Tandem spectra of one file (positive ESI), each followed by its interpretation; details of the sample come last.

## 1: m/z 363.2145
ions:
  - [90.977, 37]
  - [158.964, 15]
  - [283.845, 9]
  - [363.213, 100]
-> Best ion formula, uncertain: C19H32NaO5+. Another ion of the same compound would help confirm this. RT = 5.8 min

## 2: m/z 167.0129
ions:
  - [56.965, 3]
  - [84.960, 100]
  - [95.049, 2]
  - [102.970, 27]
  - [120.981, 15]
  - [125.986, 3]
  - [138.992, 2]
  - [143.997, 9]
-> Likely inorganic or metal-containing ion. Confidence 0.80. RT = 6.0 min

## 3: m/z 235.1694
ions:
  - [57.070, 23, "C4H9+ (*C(C)(C)C)"]
  - [70.950, 2]
  - [71.023, 2]
  - [80.997, 2, "C4HO2+ loss of C11H22"]
  - [123.044, 2, "C7H7O2+ loss of C8H16"]
  - [179.107, 31, "C11H15O2+ (*c1cc(C=O)cc(C(C)(C)C)c1O)"]
  - [186.057, 2]
  - [195.208, 2]
  - [235.169, 100, "precursor"]
-> Likely 3,5-Ditert-butyl-4-hydroxybenzaldehyde, CC(C)(C)c1cc(C=O)cc(C(C)(C)C)c1O (C15H22O2, [M+H]+). Confidence 0.88. RT = 6.3 min.
Structure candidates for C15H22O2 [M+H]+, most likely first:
0.88 3,5-Ditert-butyl-4-hydroxybenzaldehyde, CC(C)(C)c1cc(C=O)cc(C(C)(C)C)c1O
0.06 3,5-Di-tert-butylsalicylaldehyde, CC(C)(C)c1cc(C=O)c(O)c(C(C)(C)C)c1
0.06 not listed

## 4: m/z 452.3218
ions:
  - [57.071, 14, "C4H9+"]
  - [60.061, 6]
  - [67.948, 6]
  - [89.060, 100, "C4H9O2+"]
  - [101.096, 9, "C6H13O+"]
  - [107.070, 21, "C4H11O3+"]
  - [111.044, 16, "C6H7O2+"]
  - [145.122, 58, "C8H17O2+"]
  - [155.070, 95, "C8H11O3+"]
  - [157.086, 20, "C8H13O3+"]
  - [163.133, 67, "C8H19O3+"]
  - [173.081, 13, "C8H13O4+"]
  - [217.107, 23, "C10H17O5+"]
  - [255.158, 22]
  - [273.170, 9]
  - [317.195, 38]
  - [397.940, 7]
-> Tentatively Bis[2-(2-butoxyethoxy)ethyl] hexandioate, CCCCOCCOCCOC(=O)CCCCC(=O)OCCOCCOCCCC (C22H42O8, [M+NH4]+). Confidence 0.70. RT = 6.4 min.
Structure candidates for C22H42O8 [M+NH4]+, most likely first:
0.70 Bis[2-(2-butoxyethoxy)ethyl] hexandioate, CCCCOCCOCCOC(=O)CCCCC(=O)OCCOCCOCCCC
0.30 not listed

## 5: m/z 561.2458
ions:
  - [67.055, 3]
  - [81.070, 6, "C6H9+"]
  - [95.085, 5, "C7H11+"]
  - [107.085, 3]
  - [109.101, 5, "C8H13+"]
  - [117.070, 4]
  - [121.028, 100, "C7H5O2+"]
  - [131.085, 3]
  - [141.070, 3]
  - [143.010, 20, "C7H4NaO2+"]
  - [143.085, 3]
  - [145.065, 3]
  - [145.101, 5, "C11H13+"]
  - [155.085, 4]
  - [157.065, 3]
  - [157.101, 3]
  - [159.080, 3]
  - [159.117, 4]
  - [169.101, 5, "C13H13+"]
  - [171.117, 3]
  - [173.096, 4]
  - [181.101, 3]
  - [183.117, 4]
  - [187.112, 3]
  - [195.117, 3]
  - [197.132, 4, "C15H17+"]
  - [207.117, 3]
  - [221.132, 4]
  - [253.195, 3]
  - [263.180, 3]
  - [281.189, 6, "C20H25O+"]
  - [299.198, 6, "C18H28NaO2+"]
  - [321.184, 6, "C20H26NaO2+"]
  - [441.204, 8, "C27H30NaO4+ loss of C4H8O4"]
  - [459.214, 45, "C27H32NaO5+ loss of C4H6O3"]
  - [561.244, 12, "precursor"]
-> Ion C31H38NaO8+, likely [M+Na]+ of C31H38O8; structure open. Likely class: Prenol lipids. Confidence 0.99. RT = 6.8 min.
Structure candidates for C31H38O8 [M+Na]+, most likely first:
0.11 C=CC(=C)CCC1(C)C(C)CCC23C(=CC(OC(=O)c4ccc(O)cc4)CC12)C(OC(C)=O)OC3OC(C)=O (in silico)
0.89 not listed

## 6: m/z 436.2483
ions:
  - [50.951, 4]
  - [55.055, 5, "C4H7+"]
  - [91.054, 5, "C7H7+"]
  - [95.085, 7, "C7H11+"]
  - [120.081, 7, "C8H10N+"]
  - [121.028, 100, "C7H5O2+"]
  - [143.085, 7, "C11H11+"]
  - [145.101, 8, "C11H13+"]
  - [155.085, 12, "C12H11+"]
  - [157.101, 5, "C12H13+"]
  - [159.117, 7, "C12H15+"]
  - [169.101, 7, "C13H13+"]
  - [183.117, 5, "C14H15+"]
  - [186.128, 6, "C13H16N+"]
  - [197.135, 7]
  - [211.148, 7, "C16H19+"]
  - [246.221, 5, "C17H28N+ loss of C10H6O4"]
  - [266.890, 5]
  - [270.221, 39, "C19H28N+ loss of C8H6O4"]
  - [272.721, 6]
  - [298.216, 20, "C20H28NO+ loss of C7H6O3"]
  - [314.329, 6]
  - [348.252, 5]
  - [371.758, 5]
-> Best ion formula, uncertain: C27H34NO4+. Confidence 0.83. RT = 6.8 min

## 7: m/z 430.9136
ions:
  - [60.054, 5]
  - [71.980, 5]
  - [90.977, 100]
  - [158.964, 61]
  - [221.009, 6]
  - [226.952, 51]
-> Likely salt cluster ion: C6H6O12Na7+. Confidence 0.84. RT = 6.8 min

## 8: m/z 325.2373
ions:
  - [58.010, 4]
  - [67.055, 5, "C5H7+"]
  - [71.086, 10, "C5H11+"]
  - [97.101, 9, "C7H13+"]
  - [99.080, 10, "C6H11O+"]
  - [125.096, 10, "C8H13O+"]
  - [267.955, 6]
  - [293.211, 100, "C18H29O3+ loss of CH4O"]
-> A weak lead: FA 18:3;O2 methyl ester, C19H32O4, [M+H]+. Confidence 0.65. RT = 7.0 min

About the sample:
Source given for the study: environmental samples
Acquired on: Q Exactive
Sample metadata: method: C18 reversed-phase, positive mode, Q Exactive DDA; material: soil
Dataset: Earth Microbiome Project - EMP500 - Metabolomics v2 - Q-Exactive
